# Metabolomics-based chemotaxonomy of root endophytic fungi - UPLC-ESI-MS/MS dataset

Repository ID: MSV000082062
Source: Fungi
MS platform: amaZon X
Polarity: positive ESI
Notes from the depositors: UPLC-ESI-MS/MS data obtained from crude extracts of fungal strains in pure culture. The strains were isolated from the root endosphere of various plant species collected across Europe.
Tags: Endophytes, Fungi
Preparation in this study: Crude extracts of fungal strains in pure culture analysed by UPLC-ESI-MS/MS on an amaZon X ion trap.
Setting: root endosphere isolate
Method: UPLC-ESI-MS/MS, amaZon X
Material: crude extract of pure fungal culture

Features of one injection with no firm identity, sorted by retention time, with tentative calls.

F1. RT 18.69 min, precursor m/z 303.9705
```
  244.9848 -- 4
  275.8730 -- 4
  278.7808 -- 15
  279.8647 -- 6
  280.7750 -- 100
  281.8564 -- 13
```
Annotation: Likely inorganic or metal-containing ion.

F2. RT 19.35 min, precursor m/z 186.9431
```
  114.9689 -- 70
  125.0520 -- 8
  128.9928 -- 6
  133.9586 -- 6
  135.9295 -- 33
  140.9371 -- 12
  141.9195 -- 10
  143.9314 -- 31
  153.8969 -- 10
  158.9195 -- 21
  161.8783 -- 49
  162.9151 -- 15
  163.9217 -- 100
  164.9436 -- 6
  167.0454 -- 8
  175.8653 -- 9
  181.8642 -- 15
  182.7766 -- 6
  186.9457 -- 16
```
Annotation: Likely inorganic or metal-containing ion.
